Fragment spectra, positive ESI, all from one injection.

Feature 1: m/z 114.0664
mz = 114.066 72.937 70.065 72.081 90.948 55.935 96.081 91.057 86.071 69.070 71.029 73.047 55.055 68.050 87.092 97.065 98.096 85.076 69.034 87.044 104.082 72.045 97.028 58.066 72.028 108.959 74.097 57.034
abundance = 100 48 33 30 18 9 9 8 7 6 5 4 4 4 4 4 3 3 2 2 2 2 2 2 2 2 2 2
Tentative composition C4H8N3O+. It comes off at 104 s.

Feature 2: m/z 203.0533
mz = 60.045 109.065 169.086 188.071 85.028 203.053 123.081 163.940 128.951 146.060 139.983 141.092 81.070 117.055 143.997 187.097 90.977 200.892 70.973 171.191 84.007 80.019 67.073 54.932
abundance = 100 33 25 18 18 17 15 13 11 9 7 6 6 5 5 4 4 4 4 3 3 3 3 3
By mass alone: 117.055 C5H9O3+, 85.028 C4H5O2+, 60.045 C2H6NO+. It comes off at 111 s.

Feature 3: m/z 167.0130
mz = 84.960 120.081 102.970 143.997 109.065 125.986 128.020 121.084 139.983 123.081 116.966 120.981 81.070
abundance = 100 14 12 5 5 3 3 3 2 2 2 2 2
Reads as inorganic or metal-containing ion. It comes off at 113 s.

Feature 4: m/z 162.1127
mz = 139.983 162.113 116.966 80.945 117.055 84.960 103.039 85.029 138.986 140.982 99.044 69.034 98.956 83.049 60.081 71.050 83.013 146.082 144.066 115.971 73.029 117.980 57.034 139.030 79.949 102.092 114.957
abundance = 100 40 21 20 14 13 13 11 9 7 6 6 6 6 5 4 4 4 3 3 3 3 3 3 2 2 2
Ion formula C7H16NO3+; adduct and structure open. Much of the strong signal is not assigned to this ion. It comes off at 110 s.

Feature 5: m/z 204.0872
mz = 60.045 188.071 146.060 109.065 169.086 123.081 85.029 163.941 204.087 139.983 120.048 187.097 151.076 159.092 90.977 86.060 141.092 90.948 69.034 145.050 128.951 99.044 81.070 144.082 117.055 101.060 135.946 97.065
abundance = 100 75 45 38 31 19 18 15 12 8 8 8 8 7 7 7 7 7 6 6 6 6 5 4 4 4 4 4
Ion formula C8H14NO5+; adduct and structure open. A better scan would help confirm this. It comes off at 112 s.

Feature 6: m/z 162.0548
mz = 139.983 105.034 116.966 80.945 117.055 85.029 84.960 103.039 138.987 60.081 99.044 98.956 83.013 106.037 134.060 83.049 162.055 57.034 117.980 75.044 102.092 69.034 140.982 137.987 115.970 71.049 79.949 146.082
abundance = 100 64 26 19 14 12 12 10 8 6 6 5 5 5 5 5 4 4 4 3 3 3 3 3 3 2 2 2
Ion formula C9H8NO2+; adduct and structure open. Much of the strong signal is not assigned to this ion. It comes off at 104 s.

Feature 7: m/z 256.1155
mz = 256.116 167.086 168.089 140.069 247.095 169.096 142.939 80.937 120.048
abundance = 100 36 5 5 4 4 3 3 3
Ion formula C10H19NNaO5+; adduct and structure open. This ion alone may not settle the call. It comes off at 105 s.

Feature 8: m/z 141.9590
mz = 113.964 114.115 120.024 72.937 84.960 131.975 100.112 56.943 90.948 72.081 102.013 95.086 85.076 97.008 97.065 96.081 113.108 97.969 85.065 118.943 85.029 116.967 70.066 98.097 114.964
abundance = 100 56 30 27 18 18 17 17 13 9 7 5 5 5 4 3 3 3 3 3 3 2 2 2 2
Reads as inorganic or metal-containing ion. It comes off at 104 s.

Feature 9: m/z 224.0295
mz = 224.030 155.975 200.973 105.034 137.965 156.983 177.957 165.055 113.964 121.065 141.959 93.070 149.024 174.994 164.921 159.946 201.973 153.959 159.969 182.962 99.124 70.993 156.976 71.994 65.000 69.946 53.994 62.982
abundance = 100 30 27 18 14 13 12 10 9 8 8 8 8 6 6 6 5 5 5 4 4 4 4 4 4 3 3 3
Reads as inorganic or metal-containing ion. It comes off at 102 s.

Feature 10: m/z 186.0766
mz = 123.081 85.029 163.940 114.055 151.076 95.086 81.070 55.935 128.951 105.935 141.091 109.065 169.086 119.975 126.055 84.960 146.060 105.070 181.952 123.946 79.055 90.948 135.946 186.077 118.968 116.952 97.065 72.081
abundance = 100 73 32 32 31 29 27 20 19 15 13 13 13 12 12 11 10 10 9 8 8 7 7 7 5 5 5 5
Tentative composition C8H12NO4+. This ion alone may not settle the call. It comes off at 107 s.

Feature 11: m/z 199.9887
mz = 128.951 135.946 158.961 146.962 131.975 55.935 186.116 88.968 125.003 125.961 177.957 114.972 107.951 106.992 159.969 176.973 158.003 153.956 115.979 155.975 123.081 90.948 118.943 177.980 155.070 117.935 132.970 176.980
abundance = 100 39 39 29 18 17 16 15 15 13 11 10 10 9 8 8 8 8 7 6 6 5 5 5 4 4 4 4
Reads as inorganic or metal-containing ion. It comes off at 98 s.

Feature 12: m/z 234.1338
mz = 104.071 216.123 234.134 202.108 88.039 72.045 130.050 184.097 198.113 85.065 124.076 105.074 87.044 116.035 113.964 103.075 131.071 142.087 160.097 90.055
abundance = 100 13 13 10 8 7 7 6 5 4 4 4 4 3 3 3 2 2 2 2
Tentatively Methyl pantothenate, COC(=O)CCNC(=O)C(O)C(C)(C)CO (C10H19NO5, [M+H]+). It comes off at 106 s.
Fragment ions: m/z 72.045 C3H6NO+ | m/z 85.065 C5H9O+ | m/z 88.039 C3H6NO2+ | m/z 104.071 C4H10NO2+ | m/z 124.076 C7H10NO+ | m/z 130.050 C5H8NO3+ | m/z 184.097 C9H14NO3+ (loss of CH6O2) | m/z 198.113 C10H16NO3+ (loss of 2 H2O) | m/z 202.108 C9H16NO4+ (loss of CH4O) | m/z 216.123 C10H18NO4+ (loss of H2O) | m/z 234.134 precursor
Possible structures for C10H19NO5 [M+H]+ (probability): 65% Methyl pantothenate, COC(=O)CCNC(=O)C(O)C(C)(C)CO | 35% none of these

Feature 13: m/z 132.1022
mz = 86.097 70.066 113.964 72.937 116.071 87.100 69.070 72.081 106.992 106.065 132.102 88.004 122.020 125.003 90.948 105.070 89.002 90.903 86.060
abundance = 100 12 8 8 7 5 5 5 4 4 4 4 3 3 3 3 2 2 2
C6H14NO2+; most likely C6H13NO2 as [M+H]+. No structure assigned. A better scan would help confirm this. It comes off at 98 s.
Fragment ions: m/z 69.070 C5H9+ (loss of CH5NO2) | m/z 70.066 C4H8N+ (loss of C2H6O2) | m/z 72.081 C4H10N+ (loss of C2H4O2) | m/z 86.097 C5H12N+ (loss of CH2O2) | m/z 116.071 C5H10NO2+ (loss of CH4) | m/z 132.102 precursor
Possible structures for C6H13NO2 [M+H]+ (probability): 10% Isoleucine, CCC(C)C(N)C(=O)O | 3% Leucine, CC(C)CC(N)C(=O)O | 87% none of these

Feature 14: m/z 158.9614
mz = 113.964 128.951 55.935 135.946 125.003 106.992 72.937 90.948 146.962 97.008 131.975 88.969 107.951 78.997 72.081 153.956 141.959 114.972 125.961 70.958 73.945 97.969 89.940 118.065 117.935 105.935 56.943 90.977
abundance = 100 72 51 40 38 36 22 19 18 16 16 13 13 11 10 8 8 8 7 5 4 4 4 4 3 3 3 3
Reads as inorganic or metal-containing ion. It comes off at 100 s.

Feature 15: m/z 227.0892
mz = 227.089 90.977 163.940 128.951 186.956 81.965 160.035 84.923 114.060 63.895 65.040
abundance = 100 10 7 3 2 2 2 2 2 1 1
Reads as inorganic or metal-containing ion. A better scan would help confirm this. It comes off at 101 s.

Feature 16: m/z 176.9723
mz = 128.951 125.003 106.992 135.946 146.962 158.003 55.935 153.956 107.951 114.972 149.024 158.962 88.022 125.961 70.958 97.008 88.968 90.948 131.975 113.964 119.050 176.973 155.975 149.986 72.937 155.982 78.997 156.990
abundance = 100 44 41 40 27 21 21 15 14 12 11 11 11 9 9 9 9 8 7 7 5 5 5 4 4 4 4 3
Reads as inorganic or metal-containing ion. It comes off at 110 s.

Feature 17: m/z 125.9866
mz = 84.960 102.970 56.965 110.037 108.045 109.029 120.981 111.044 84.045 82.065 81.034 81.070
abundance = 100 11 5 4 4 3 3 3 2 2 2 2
Probably not a sample metabolite as such: calcium adduct ion, CaC3H4NO2+. It comes off at 112 s.

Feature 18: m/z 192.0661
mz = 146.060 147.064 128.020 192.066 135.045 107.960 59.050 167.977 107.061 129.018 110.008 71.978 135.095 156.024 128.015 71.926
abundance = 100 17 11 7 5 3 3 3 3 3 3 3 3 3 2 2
Tentatively 5-hydroxyindole-3-acetic acid, O=C(O)Cc1c[nH]c2ccc(O)cc12 (C10H9NO3, [M+H]+). A better scan would help confirm this. It comes off at 109 s.
Fragment ions: m/z 135.045 C8H7O2+ (loss of C2H3NO) | m/z 146.060 C9H8NO+ (loss of CH2O2) | m/z 192.066 precursor
Possible structures for C10H9NO3 [M+H]+ (probability): 52% 5-hydroxyindole-3-acetic acid, O=C(O)Cc1c[nH]c2ccc(O)cc12 | 6% (2-oxo-2,3-dihydro-1H-indol-3-yl)acetic acid, O=C(O)CC1C(O)=Nc2ccccc21 | 42% none of these

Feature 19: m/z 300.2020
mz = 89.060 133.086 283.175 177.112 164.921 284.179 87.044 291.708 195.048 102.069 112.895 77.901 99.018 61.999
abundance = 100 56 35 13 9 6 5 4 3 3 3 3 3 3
[M+NH4]+ of C12H26O7, probably Hexaethylene glycol, OCCOCCOCCOCCOCCOCCO. It comes off at 106 s.
Fragment ions: m/z 87.044 C4H7O2+ | m/z 89.060 C4H9O2+ from *CCOCCO | m/z 133.086 C6H13O3+ from *CCOCCOCCO | m/z 283.175 C12H27O7+ (loss of NH3)
Possible structures for C12H26O7 [M+NH4]+ (probability): 70% Hexaethylene glycol, OCCOCCOCCOCCOCCOCCO | 30% none of these

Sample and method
Sample origin: Homo sapiens
Acquired on: Q Exactive
Study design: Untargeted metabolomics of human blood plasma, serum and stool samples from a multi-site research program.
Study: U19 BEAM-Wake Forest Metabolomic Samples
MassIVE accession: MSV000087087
